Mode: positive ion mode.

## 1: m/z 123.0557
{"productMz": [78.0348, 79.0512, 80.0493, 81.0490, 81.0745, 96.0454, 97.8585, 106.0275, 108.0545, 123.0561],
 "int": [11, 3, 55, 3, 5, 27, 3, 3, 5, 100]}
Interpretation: Ion formula C6H7N2O+; adduct and structure open. Class: Pyridines and derivatives. This scan alone may not settle the call. RT 2.7 min.
Assigned peaks: 78.0348: C5H4N+; 80.0493: C5H6N+; 96.0454: C5H6NO+; 106.0275: C6H4NO+; 123.0561: C6H7N2O+ (precursor)

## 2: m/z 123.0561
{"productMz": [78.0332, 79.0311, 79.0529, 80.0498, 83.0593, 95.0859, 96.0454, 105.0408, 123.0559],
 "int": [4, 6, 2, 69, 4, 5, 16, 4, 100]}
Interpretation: [M+H]+ of C6H6N2O; best candidate, uncertain: Nicotinamide, NC(=O)c1cccnc1. This scan alone may not settle the call. RT 2.7 min.
Possible structures for C6H6N2O [M+H]+ (probability): Nicotinamide, NC(=O)c1cccnc1 (57%); not listed (43%)
Assigned peaks: 78.0332: C5H4N+; 79.0311: C4H3N2+; 80.0498: C5H6N+; 96.0454: C5H6NO+; 123.0559: C6H7N2O+ (precursor)

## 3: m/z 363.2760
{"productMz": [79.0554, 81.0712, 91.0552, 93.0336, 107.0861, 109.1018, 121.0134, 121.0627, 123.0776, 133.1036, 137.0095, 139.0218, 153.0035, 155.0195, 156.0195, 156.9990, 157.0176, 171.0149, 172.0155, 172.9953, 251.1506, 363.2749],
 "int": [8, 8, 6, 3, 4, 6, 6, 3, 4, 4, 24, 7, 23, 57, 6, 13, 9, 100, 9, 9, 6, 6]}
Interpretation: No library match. No confident formula. Small ions: 81.0712 C6H9+, 79.0554 C6H7+. RT 2.7 min.

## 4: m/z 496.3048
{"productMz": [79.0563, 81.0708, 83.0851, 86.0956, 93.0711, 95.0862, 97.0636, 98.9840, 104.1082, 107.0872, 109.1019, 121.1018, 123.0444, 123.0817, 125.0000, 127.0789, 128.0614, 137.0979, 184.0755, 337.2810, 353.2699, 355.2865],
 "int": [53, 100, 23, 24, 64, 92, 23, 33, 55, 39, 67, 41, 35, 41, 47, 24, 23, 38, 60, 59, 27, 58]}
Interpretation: Tentative composition C23H47NO8P+. This ion alone may not settle the call. RT 2.7 min.
Assigned peaks: 81.0708: C6H9+; 83.0851: C6H11+; 86.0956: C5H12N+; 93.0711: C7H9+; 95.0862: C7H11+; 97.0636: C6H9O+; 98.9840: H4O4P+; 104.1082: C5H14NO+; 107.0872: C8H11+; 109.1019: C8H13+; 121.1018: C9H13+; 123.0444: C7H7O2+; 123.0817: C8H11O+; 137.0979: C9H13O+; 353.2699: C21H37O4+; 355.2865: C21H39O4+

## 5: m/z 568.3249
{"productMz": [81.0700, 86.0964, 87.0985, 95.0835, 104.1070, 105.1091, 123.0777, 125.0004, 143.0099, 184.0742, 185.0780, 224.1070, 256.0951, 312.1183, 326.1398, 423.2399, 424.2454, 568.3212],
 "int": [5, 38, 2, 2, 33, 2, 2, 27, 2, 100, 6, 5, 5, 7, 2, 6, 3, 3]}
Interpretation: A weak lead: PC 18:1;O2, C26H50NO10P, [M+H]+. RT 2.7 min.
Assigned peaks: 81.0700: C6H9+; 86.0964: C5H12N+; 104.1070: C5H14NO+; 423.2399: C23H35O7+; 568.3212: C26H51NO10P+ (precursor)

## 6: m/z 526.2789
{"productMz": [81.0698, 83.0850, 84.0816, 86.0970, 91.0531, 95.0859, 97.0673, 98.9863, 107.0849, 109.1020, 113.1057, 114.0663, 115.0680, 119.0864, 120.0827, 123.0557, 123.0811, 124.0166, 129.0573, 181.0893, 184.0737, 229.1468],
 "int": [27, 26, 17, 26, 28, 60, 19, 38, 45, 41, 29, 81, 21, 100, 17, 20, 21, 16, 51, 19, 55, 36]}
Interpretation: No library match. Ranked ion formulas (unconfirmed): C23H45NO10P+ (92% of fragment height). Small ions: 113.1057 C6H13N2+, 109.1020 C8H13+, 86.0970 C5H12N+, 84.0816 C5H10N+, 83.0850 C6H11+. RT 2.8 min.

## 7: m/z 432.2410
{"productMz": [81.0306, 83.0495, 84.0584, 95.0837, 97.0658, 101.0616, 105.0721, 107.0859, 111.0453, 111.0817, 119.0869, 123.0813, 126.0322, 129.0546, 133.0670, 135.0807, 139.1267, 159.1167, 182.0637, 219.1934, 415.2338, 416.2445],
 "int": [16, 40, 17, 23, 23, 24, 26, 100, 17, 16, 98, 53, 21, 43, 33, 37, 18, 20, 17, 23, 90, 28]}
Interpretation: Ion formula C24H34NO6+; adduct and structure open. This scan alone may not settle the call. RT 2.8 min.
Assigned peaks: 83.0495: C5H7O+; 97.0658: C6H9O+; 101.0616: C5H9O2+; 107.0859: C8H11+; 111.0453: C6H7O2+; 111.0817: C7H11O+; 119.0869: C9H11+; 123.0813: C8H11O+; 129.0546: C6H9O3+; 135.0807: C9H11O+; 159.1167: C12H15+; 219.1934: C12H27O3+

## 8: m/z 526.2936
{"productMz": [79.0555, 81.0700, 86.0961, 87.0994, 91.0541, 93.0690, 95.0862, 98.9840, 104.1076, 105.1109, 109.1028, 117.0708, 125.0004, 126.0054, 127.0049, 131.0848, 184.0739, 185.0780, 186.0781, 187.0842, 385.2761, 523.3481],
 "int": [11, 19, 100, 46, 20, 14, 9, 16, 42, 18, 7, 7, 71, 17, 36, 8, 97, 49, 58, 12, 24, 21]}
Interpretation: Tentative composition C27H45NO7P+. RT 2.9 min.
Assigned peaks: 79.0555: C6H7+; 81.0700: C6H9+; 86.0961: C5H12N+; 91.0541: C7H7+; 93.0690: C7H9+; 95.0862: C7H11+; 98.9840: H4O4P+; 104.1076: C5H14NO+; 109.1028: C8H13+; 117.0708: C9H9+; 131.0848: C10H11+; 186.0781: C8H12NO4+; 385.2761: C25H37O3+

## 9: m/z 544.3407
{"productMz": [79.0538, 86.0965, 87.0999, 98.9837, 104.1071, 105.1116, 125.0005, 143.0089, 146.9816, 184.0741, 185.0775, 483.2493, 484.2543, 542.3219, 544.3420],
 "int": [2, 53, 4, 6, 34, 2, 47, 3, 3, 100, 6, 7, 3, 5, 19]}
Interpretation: A weak lead: LPC 20:4, C28H50NO7P, [M+H]+. RT 2.9 min.
Assigned peaks: 86.0965: C5H12N+; 98.9837: H4O4P+; 104.1071: C5H14NO+; 544.3420: C28H51NO7P+ (precursor)

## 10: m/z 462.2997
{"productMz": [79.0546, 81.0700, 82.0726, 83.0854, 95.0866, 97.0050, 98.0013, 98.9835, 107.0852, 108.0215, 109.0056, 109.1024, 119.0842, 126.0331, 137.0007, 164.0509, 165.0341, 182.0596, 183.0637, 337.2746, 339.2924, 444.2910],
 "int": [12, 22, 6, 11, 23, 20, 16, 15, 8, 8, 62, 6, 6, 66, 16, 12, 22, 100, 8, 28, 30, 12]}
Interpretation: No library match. Ranked ion formulas (unconfirmed): C23H45NO6P+ (100% of fragment height). The first would be C23H44NO6P as [M+H]+. Under C23H45NO6P+: fragment formulas: 444.2910 C23H43NO5P+, 339.2924 C21H39O3+, 337.2746 C21H37O3+, 137.0007 C3H6O4P+, 119.0842 C9H11+, 109.1024 C8H13+, 109.0056 C2H6O3P+, 107.0852 C8H11+, 98.9835 H4O4P+, 97.0050 CH6O3P+, 95.0866 C7H11+, 83.0854 C6H11+, 81.0700 C6H9+, 79.0546 C6H7+. Mass differences fit H2O to 444.2910. RT 3.0 min.

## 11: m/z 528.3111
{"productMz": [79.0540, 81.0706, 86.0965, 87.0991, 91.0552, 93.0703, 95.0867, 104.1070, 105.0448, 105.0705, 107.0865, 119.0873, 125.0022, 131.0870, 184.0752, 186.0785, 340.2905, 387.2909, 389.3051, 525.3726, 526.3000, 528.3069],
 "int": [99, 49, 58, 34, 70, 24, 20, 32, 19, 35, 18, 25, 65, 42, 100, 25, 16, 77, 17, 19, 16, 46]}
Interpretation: Ion formula C27H47NO7P+; adduct and structure open. Class: Glycerophospholipids. This scan alone may not settle the call. RT 3.0 min.
Assigned peaks: 79.0540: C6H7+; 81.0706: C6H9+; 86.0965: C5H12N+; 91.0552: C7H7+; 93.0703: C7H9+; 95.0867: C7H11+; 104.1070: C5H14NO+; 105.0705: C8H9+; 107.0865: C8H11+; 119.0873: C9H11+; 131.0870: C10H11+; 387.2909: C25H39O3+; 389.3051: C25H41O3+

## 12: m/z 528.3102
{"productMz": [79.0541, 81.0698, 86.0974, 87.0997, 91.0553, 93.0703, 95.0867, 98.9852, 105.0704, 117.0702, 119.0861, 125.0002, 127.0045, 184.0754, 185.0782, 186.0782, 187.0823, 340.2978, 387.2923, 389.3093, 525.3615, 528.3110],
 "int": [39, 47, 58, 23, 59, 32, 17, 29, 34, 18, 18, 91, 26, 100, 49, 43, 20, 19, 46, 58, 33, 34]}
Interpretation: Ion formula C27H47NO7P+; adduct and structure open. Class: Glycerophospholipids. This scan alone may not settle the call. RT 3.0 min.
Assigned peaks: 79.0541: C6H7+; 81.0698: C6H9+; 86.0974: C5H12N+; 91.0553: C7H7+; 93.0703: C7H9+; 95.0867: C7H11+; 98.9852: H4O4P+; 105.0704: C8H9+; 117.0702: C9H9+; 119.0861: C9H11+; 186.0782: C8H12NO4+; 387.2923: C25H39O3+; 389.3093: C25H41O3+; 528.3110: C27H47NO7P+ (precursor)

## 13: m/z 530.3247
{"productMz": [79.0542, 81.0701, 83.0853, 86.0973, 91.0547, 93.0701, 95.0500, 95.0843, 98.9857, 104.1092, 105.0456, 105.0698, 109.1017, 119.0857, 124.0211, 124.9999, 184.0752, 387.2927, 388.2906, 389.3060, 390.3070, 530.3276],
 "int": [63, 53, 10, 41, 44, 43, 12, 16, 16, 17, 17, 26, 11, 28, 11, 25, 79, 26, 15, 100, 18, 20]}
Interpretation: Tentative composition C27H49NO7P+. Class: Glycerophospholipids. RT 3.0 min.
Assigned peaks: 79.0542: C6H7+; 81.0701: C6H9+; 83.0853: C6H11+; 86.0973: C5H12N+; 91.0547: C7H7+; 93.0701: C7H9+; 95.0500: C6H7O+; 95.0843: C7H11+; 98.9857: H4O4P+; 105.0698: C8H9+; 109.1017: C8H13+; 119.0857: C9H11+; 387.2927: C25H39O3+; 389.3060: C25H41O3+; 530.3276: C27H49NO7P+ (precursor)

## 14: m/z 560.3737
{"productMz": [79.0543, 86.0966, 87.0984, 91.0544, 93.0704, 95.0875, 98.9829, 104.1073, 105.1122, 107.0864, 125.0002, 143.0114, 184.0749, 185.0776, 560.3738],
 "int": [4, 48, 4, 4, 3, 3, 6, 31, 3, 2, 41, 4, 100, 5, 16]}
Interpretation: Tentative composition C27H56NNaO7P+. This ion alone may not settle the call. RT 3.1 min.
Assigned peaks: 79.0543: C6H7+; 86.0966: C5H12N+; 91.0544: C7H7+; 104.1073: C5H14NO+; 560.3738: C27H56NNaO7P+ (precursor)

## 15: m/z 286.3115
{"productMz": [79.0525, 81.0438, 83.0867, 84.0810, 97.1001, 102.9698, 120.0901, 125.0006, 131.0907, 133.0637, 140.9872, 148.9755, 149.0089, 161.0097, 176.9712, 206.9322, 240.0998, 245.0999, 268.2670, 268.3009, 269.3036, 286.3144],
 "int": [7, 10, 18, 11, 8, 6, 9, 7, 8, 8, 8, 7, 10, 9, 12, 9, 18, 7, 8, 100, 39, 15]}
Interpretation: A weak lead: SPB 18:0;O, C18H39NO, [M+H]+. RT 3.2 min.
Assigned peaks: 83.0867: C6H11+; 84.0810: C5H10N+; 97.1001: C7H13+; 268.3009: C18H38N+

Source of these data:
The study covers: Mus musculus, Trypanosoma cruzi
Acquired on: maXis
Title: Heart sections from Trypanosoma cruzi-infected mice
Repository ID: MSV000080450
